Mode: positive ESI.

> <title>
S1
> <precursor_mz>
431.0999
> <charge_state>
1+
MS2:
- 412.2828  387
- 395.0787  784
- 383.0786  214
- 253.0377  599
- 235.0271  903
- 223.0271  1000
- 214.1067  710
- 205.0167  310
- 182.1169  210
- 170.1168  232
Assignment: Precursor loses 2 H2O to 395.0787. Low-mass fragments fit 170.1168 C9H16NO2+. No formula scored well. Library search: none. Observed at 2.0 min.

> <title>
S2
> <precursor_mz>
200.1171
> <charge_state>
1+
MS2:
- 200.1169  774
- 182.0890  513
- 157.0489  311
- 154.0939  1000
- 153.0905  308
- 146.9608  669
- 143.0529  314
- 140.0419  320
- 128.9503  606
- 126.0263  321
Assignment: No formula scored well. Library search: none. Observed at 2.1 min.

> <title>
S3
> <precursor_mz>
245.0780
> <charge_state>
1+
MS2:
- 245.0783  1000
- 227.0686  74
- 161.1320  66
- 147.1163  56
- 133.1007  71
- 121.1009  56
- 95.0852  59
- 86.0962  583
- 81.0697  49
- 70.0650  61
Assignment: Precursor loses H2O to 227.0686. Low-mass fragments fit 133.1007 C10H13+, 95.0852 C7H11+, 86.0962 C5H12N+, 81.0697 C6H9+, 70.0650 C4H8N+. Possible markers: 86.0962 (leucine or isoleucine immonium). No formula scored well. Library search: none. Observed at 2.1 min.

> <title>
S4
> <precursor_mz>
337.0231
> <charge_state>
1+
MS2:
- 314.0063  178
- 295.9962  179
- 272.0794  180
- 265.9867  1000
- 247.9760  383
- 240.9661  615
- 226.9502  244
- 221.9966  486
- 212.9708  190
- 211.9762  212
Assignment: Probably not a sample metabolite as such: iron adduct ion, FeC13H15NO6+. This scan alone may not settle the call. Observed at 2.1 min.

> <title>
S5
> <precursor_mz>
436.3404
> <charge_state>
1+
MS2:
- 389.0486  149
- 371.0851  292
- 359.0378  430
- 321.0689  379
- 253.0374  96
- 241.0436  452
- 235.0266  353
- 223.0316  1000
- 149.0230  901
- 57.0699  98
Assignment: Ion formula probably C26H46NO4+. Some main peaks are unassigned, so the spectrum may be mixed. Observed at 2.1 min.

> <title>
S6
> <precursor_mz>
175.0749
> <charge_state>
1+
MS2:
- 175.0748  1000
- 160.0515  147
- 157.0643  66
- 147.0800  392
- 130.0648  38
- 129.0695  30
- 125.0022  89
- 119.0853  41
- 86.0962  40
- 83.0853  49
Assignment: Precursor loses H2O to 157.0643, CO to 147.0800. Low-mass fragments fit 130.0648 C9H8N+, 129.0695 C10H9+, 119.0853 C9H11+, 86.0962 C5H12N+. No formula scored well. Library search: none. Observed at 2.1 min.

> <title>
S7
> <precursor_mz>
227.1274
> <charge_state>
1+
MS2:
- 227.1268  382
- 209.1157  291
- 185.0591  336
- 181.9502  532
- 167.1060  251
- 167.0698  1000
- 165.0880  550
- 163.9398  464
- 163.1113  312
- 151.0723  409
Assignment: Precursor loses C2H4O2 to 167.1060, CH2O2 + H2O to 163.1113. Low-mass fragments fit 163.1113 C11H15O+. No formula scored well. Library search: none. Observed at 2.1 min.

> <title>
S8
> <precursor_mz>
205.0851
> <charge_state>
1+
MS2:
- 205.0852  1000 <C12H13O3+ precursor>
- 188.0337  247
- 187.0762  294
- 186.0627  344
- 163.0749  184 <C10H11O2+ loss of C2H2O>
- 159.0803  159 <C11H11O+ loss of CH2O2>
- 158.0678  101
- 147.0437  127 <C9H7O2+ loss of C3H6O>
- 145.0645  212 <C10H9O+ loss of C2H4O2>
- 135.0438  75 <C8H7O2+ loss of C4H6O>
Assignment: The ion is C12H13O3+. This scan alone may not settle the call. Observed at 2.1 min.

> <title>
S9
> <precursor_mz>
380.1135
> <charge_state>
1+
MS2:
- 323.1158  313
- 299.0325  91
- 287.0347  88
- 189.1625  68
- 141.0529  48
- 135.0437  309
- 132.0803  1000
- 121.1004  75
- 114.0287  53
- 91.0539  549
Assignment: Low-mass fragments fit 132.0803 C9H10N+, 91.0539 C7H7+. Possible markers: 91.0539 (benzyl or tropylium). No formula scored well. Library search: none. Observed at 2.1 min.

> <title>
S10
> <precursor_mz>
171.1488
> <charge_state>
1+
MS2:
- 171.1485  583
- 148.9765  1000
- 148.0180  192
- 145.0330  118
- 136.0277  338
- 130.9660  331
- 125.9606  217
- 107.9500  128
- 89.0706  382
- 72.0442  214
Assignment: Ion formula probably C9H19N2O+. Some main peaks are unassigned, so the spectrum may be mixed. Observed at 2.1 min.

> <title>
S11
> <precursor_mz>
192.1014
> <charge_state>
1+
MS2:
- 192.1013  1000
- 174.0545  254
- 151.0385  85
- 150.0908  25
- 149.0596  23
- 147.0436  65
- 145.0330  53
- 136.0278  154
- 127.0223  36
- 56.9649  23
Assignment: The ion is C11H14NO2+. This scan alone may not settle the call. Observed at 2.1 min.

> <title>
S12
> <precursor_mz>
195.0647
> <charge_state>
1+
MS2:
- 181.0853  469
- 180.1012  298
- 153.0904  1000
- 142.0494  451
- 139.0385  377 <C7H7O3+ loss of C3H4O>
- 137.0593  859 <C8H9O2+ loss of C2H2O2>
- 125.0592  336 <C7H9O2+ loss of C3H2O2>
- 125.0229  568 <C6H5O3+ loss of C4H6O>
- 109.0644  362 <C7H9O+ loss of C3H2O3>
- 81.0696  323 <C6H9+>
Assignment: Ion C10H11O4+, likely [M+H]+ of C10H10O4; structure open. Observed at 2.2 min.

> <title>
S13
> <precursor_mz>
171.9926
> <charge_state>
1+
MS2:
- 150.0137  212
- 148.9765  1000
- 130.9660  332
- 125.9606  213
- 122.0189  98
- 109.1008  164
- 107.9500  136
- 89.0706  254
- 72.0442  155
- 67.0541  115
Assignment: Reads as inorganic or metal-containing ion. Observed at 2.2 min.

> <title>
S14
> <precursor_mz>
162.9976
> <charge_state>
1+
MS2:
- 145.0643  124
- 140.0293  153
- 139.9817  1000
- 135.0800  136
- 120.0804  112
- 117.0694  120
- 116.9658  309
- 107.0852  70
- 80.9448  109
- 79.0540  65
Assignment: Reads as inorganic or metal-containing ion. This scan alone may not settle the call. Observed at 2.2 min.

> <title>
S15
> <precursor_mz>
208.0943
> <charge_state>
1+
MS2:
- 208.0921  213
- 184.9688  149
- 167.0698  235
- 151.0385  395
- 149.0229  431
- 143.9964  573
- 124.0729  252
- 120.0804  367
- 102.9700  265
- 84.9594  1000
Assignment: Ion formula probably C9H15NNaO3+. Another ion of the same compound would help confirm this. Observed at 2.2 min.

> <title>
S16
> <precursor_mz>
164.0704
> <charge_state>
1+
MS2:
- 164.0699  1000 <C9H10NO2+ precursor>
- 147.0437  144 <C9H7O2+ loss of NH3>
- 140.9818  70
- 140.0294  61
- 139.9818  77
- 137.0594  72 <C8H9O2+ loss of HCN>
- 135.0797  63
- 123.0438  65 <C7H7O2+ loss of C2H3N>
- 119.0853  83
- 105.0696  102 <C8H9+ loss of CHNO2>
Assignment: Ion formula probably C9H10NO2+. Observed at 2.2 min.

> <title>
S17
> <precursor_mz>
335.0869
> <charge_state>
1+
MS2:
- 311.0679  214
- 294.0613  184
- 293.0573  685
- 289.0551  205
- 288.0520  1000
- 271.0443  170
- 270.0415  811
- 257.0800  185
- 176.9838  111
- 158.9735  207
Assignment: Probably not a sample metabolite as such: calcium adduct ion, CaC11H21NO8+. Observed at 2.2 min.

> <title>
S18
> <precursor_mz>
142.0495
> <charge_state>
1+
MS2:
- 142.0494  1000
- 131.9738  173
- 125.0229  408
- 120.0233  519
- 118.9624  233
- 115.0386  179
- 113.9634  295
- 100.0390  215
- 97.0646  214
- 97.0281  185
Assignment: The ion is C6H8NO3+. This scan alone may not settle the call. Observed at 2.2 min.

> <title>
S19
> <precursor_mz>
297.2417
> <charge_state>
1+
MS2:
- 279.2308  605 <C18H31O2+ loss of H2O>
- 249.1063  427
- 237.1063  1000
- 232.9273  328
- 205.0802  879
- 173.0542  517
- 99.0802  357 <C6H11O+>
- 95.0852  449 <C7H11+>
- 81.0697  418 <C6H9+>
- 71.0854  372 <C5H11+>
Assignment: The ion is C18H33O3+. Observed at 2.2 min.

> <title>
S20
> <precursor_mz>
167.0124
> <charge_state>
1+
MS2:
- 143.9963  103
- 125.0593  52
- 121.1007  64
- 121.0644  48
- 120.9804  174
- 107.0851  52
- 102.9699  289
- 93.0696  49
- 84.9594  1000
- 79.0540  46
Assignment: Reads as inorganic or metal-containing ion. Observed at 2.2 min.

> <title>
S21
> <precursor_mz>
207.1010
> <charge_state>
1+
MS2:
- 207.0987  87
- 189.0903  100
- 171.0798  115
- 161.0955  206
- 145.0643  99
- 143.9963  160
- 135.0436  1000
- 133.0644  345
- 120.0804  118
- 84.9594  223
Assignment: Precursor loses H2O to 189.0903, 2 H2O to 171.0798, CH2O2 to 161.0955. Tentative formulas, best first: C12H15O3+, score 0.92. Under C12H15O3+: fragments: 189.0903 C12H13O2+, 171.0798 C12H11O+, 161.0955 C11H13O+, 145.0643 C10H9O+, 135.0436 C8H7O2+, 133.0644 C9H9O+. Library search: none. Observed at 2.2 min.

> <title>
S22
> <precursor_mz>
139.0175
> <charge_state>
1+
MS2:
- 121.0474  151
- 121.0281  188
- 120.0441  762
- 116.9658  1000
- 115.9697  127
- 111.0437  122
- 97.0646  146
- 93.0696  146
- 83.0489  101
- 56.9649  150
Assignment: No formula scored well. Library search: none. Observed at 2.2 min.

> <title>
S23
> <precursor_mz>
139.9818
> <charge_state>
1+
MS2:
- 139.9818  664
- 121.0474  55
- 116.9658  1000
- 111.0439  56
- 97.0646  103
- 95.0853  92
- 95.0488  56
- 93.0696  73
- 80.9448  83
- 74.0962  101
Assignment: No formula scored well. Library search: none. Observed at 2.3 min.

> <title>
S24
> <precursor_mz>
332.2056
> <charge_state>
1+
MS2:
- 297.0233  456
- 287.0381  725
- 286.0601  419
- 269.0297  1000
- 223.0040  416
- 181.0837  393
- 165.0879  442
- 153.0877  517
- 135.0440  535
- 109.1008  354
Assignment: Ion formula probably C16H30NO6+. This scan alone may not settle the call. Some main peaks are unassigned, so the spectrum may be mixed. Observed at 2.3 min.

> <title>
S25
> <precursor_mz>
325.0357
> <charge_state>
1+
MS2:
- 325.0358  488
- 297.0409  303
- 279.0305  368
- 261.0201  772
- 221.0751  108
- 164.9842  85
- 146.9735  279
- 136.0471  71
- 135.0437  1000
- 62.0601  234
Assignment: Reads as metal adduct ion. Observed at 2.3 min.

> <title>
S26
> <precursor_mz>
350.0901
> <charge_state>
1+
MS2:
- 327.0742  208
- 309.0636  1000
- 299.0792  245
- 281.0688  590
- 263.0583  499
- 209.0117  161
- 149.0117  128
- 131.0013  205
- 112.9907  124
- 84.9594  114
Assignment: Reads as metal adduct ion. Observed at 2.4 min.

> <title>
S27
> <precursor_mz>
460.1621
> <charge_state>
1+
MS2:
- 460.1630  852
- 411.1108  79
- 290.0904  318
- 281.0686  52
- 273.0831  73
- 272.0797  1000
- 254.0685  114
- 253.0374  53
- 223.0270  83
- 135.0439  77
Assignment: Tentative formulas, best first: C20H30NO9S+, score 0.42. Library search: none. Observed at 2.4 min.

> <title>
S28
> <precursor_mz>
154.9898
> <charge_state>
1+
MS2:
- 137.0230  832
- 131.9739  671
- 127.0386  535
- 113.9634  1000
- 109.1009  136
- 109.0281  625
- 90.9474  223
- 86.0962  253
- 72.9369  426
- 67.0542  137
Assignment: Probably not a sample metabolite as such: iron adduct ion, FeC4H7N2O+. Observed at 2.4 min.

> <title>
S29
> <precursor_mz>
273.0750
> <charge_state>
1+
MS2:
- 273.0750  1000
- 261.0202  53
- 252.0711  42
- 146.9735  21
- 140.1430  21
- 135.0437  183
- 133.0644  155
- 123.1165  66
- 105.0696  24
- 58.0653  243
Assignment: Ion C15H13O5+, likely [M+H]+ of C15H12O5; structure open. Observed at 2.4 min.

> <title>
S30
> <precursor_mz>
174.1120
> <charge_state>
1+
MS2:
- 133.0645  34
- 132.1015  212 <C6H14NO2+ loss of C2H2O>
- 129.1101  28
- 128.1066  564 <C7H14NO+ loss of CH2O2>
- 109.1009  32
- 87.0995  34
- 86.0962  1000 <C5H12N+ loss of C3H4O3>
- 69.0698  29
- 67.0542  25
Assignment: Tentatively N-acetyl-l-leucine, CC(=O)NC(CC(C)C)C(=O)O or a related isomer (C8H15NO3, [M+H]+). Class: Carboxylic acids and derivatives. Observed at 2.4 min.
Possible structures for C8H15NO3 [M+H]+ (probability): N-acetyl-l-leucine, CC(=O)NC(CC(C)C)C(=O)O 64%; N-Acetyl-allo-isoleucine, CCC(C)C(NC(C)=O)C(=O)O 6%; N-acetyl-d-norleucine, CCCCC(NC(C)=O)C(=O)O 6%; something else 24%

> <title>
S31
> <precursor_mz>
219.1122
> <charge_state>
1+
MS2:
- 219.1123  151 <C12H15N2O2+ precursor>
- 201.1025  272 <C12H13N2O+ loss of H2O>
- 201.0534  94
- 191.0699  193
- 177.1021  363 <C10H13N2O+ loss of C2H2O>
- 160.0753  1000 <C10H10NO+ loss of C2H5NO>
- 159.0913  584 <C10H11N2+ loss of C2H4O2>
- 151.0722  171
- 143.0699  279
- 139.0724  158
Assignment: Ion C12H15N2O2+, likely [M+H]+ of C12H14N2O2; structure open. Class: Indoles and derivatives. Observed at 2.4 min.

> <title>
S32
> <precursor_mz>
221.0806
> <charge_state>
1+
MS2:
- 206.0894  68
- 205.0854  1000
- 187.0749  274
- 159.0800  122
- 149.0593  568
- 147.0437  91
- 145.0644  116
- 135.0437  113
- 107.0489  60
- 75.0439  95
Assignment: The ion is C12H13O4+. Observed at 2.4 min.

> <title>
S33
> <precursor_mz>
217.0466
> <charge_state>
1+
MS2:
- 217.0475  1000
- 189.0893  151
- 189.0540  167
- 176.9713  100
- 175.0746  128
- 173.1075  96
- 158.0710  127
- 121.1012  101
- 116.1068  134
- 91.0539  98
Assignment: Low-mass fragments fit 91.0539 C7H7+. Possible markers: 91.0539 (benzyl or tropylium). No formula scored well. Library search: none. Observed at 2.5 min.

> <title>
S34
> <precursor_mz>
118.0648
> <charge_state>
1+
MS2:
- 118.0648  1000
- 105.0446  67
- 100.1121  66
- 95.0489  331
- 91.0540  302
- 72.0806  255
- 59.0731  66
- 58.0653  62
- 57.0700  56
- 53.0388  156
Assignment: Ion formula probably C8H8N+. Observed at 2.5 min.

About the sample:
Sample origin: Alternaria
Acquired on: Q Exactive
Study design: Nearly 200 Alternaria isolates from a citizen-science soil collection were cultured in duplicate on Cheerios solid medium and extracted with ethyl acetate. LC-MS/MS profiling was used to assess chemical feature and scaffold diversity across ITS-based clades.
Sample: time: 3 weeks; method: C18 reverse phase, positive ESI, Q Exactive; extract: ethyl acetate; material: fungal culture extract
Study: Chemical and Genetic Fungal Diversity
Tags: LCMS, ALTERNARIA
Accession: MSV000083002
